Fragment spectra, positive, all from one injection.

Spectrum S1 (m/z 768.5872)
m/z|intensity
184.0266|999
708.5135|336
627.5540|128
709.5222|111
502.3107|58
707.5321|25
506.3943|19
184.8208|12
Ion formula probably C44H83NO7P+. This scan alone may not settle the call. Observed at 1203 s.

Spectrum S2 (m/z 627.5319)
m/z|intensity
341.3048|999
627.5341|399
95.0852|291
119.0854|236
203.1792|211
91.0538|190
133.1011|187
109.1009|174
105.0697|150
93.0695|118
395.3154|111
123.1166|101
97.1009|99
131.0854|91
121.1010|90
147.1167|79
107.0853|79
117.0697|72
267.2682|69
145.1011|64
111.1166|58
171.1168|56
Ion formula probably C41H71O4+. Observed at 1024 s.
Fragment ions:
  91.0538 C7H7+
  93.0695 C7H9+
  95.0852 C7H11+
  97.1009 C7H13+
  105.0697 C8H9+
  107.0853 C8H11+
  109.1009 C8H13+
  111.1166 C8H15+
  117.0697 C9H9+
  119.0854 C9H11+
  121.1010 C9H13+
  123.1166 C9H15+
  131.0854 C10H11+
  133.1011 C10H13+
  145.1011 C11H13+
  147.1167 C11H15+
  171.1168 C13H15+
  203.1792 C15H23+
  267.2682 C18H35O+
  341.3048 C21H41O3+
  395.3154 C24H43O4+
  627.5341 precursor

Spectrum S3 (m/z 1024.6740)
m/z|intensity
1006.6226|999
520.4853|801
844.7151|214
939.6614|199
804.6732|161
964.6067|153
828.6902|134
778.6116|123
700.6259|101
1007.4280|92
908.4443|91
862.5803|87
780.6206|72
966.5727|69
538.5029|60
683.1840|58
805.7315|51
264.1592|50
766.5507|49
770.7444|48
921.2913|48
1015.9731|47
Ion formula probably C52H98NO18+. This scan alone may not settle the call. Some main peaks are unassigned, so the spectrum may be mixed. Observed at 1059 s.

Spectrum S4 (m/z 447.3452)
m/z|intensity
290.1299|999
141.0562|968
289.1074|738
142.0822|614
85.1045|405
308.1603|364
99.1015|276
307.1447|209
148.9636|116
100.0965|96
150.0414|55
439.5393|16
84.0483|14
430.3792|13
Ion formula probably C28H47O4+. This scan alone may not settle the call. Some main peaks are unassigned, so the spectrum may be mixed. Observed at 1055 s.

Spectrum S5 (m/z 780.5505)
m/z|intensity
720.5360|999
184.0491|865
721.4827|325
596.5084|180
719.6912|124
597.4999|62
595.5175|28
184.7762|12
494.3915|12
Ion formula probably C44H79NO8P+. Class: Glycerophospholipids. Observed at 1013 s.
Fragment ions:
  721.4827 C41H70O8P+

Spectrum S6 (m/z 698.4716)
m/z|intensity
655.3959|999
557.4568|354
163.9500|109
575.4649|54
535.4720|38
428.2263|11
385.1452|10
Ion formula C36H70NNaO8P+; adduct and structure open. This scan alone may not settle the call. Some main peaks are unassigned, so the spectrum may be mixed. Observed at 1076 s.

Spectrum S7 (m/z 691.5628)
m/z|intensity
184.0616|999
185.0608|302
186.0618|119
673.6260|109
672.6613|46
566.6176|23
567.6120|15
Likely inorganic or metal-containing ion. This scan alone may not settle the call. Observed at 1021 s.

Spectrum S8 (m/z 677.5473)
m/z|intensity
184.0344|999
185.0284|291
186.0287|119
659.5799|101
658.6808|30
Likely inorganic or metal-containing ion. This scan alone may not settle the call. Observed at 948 s.

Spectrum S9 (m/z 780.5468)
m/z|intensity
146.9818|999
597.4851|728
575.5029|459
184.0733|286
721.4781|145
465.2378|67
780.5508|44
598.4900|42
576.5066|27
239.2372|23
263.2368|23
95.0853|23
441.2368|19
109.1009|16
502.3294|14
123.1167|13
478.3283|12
Likely formula C42H80NO8P ([M+Na]+, ion C42H80NNaO8P+). Class: Glycerophospholipids. Observed at 1138 s.
Fragment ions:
  146.9818 C2H5NaO4P+
  465.2378 C23H39NaO6P+
  721.4781 C39H71NaO8P+
  780.5508 precursor

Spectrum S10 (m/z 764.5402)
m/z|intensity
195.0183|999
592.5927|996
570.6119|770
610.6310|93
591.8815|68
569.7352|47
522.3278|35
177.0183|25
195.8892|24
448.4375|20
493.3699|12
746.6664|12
Ion formula probably C40H79NO10P+. This scan alone may not settle the call. Some main peaks are unassigned, so the spectrum may be mixed. Observed at 965 s.

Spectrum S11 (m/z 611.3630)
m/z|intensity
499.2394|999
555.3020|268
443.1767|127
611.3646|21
Ion formula probably C40H52O3P+. Observed at 978 s.
Fragment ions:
  443.1767 C28H28O3P+
  499.2394 C32H36O3P+
  555.3020 C36H44O3P+
  611.3646 precursor
Ranked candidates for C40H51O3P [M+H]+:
  10% CC(C)(C)c1ccc(OP(Oc2ccc(-c3ccccc3)cc2)Oc2ccc(C(C)(C)C)cc2C(C)(C)C)c(C(C)(C)C)c1 (in silico)
  90% none of these

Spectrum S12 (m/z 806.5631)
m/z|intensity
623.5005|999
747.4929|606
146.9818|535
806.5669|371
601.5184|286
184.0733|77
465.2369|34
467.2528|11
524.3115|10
Likely the lipid PC 36:3 (C44H82NO8P, [M+Na]+). Observed at 1140 s.
Fragment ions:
  146.9818 C2H5NaO4P+
  747.4929 C41H73NaO8P+
  806.5669 precursor

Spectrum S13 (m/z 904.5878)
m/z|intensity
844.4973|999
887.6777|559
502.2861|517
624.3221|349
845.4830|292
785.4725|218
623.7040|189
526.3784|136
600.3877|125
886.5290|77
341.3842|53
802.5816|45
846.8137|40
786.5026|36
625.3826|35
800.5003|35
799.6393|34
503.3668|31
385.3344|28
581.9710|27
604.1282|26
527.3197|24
Ion formula probably C47H87NO13P+. Some main peaks are unassigned, so the spectrum may be mixed. Observed at 1030 s.

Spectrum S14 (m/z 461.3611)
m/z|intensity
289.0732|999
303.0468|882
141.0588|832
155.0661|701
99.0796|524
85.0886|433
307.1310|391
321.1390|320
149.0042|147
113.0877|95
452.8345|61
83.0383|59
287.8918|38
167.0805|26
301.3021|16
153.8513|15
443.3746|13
Ion formula probably C29H49O4+. This scan alone may not settle the call. Some main peaks are unassigned, so the spectrum may be mixed. Observed at 986 s.

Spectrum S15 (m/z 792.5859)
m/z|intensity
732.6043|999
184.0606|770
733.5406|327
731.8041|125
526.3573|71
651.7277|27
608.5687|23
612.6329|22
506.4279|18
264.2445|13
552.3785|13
Ion formula probably C46H83NO7P+. Observed at 1186 s.
Fragment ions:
  184.0606 C8H10NO4+
  733.5406 C43H76NO6P+•

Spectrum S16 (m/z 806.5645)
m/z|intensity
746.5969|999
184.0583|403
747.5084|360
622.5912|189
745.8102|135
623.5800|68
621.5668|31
Ion formula probably C46H81NO8P+. This scan alone may not settle the call. Observed at 1054 s.

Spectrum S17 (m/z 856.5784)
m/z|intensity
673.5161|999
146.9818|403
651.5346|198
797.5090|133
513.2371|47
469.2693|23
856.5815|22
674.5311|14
A weak lead: PC 40:6, C48H84NO8P, [M+Na]+. Observed at 1206 s.
Fragment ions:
  146.9818 C2H5NaO4P+
  513.2371 C27H39NaO6P+
  797.5090 C45H75NaO8P+
  856.5815 precursor

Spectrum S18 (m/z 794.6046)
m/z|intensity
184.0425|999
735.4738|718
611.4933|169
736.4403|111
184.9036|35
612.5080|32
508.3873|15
Likely formula C46H84NO7P ([M+H]+, ion C46H85NO7P+). Class: Glycerophospholipids. This scan alone may not settle the call. Observed at 1189 s.
Fragment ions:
  611.4933 C39H65NO4+•

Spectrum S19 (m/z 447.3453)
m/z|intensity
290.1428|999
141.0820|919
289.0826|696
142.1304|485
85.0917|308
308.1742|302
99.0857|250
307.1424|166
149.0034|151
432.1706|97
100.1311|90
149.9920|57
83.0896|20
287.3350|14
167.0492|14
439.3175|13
Ion formula probably C28H47O4+. This scan alone may not settle the call. Some main peaks are unassigned, so the spectrum may be mixed. Observed at 973 s.

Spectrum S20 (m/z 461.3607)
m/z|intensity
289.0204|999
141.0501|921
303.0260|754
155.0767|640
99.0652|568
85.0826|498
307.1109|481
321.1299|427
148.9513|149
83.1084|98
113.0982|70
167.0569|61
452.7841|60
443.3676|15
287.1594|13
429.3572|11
Ion formula probably C29H49O4+. This scan alone may not settle the call. Some main peaks are unassigned, so the spectrum may be mixed. Observed at 963 s.

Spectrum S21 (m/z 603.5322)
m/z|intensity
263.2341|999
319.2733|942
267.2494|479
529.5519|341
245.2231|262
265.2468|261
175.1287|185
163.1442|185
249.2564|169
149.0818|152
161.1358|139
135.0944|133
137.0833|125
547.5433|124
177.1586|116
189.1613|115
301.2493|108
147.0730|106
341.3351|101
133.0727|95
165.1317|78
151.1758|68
Ion formula probably C39H71O4+. Some main peaks are unassigned, so the spectrum may be mixed. Observed at 1033 s.

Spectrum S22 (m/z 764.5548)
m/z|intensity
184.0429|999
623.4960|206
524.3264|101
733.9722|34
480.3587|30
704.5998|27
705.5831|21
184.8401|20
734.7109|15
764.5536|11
Likely the lipid PC 36:4 (C44H80NO8P, [M+H-H2O]+). This scan alone may not settle the call. Observed at 1095 s.
Fragment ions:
  524.3264 C29H49O6P+•
  764.5536 precursor

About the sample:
MS platform: LTQ Velos ETD
Method: LC-MS/MS lipidomics positive mode
Run type: pooled QC
Data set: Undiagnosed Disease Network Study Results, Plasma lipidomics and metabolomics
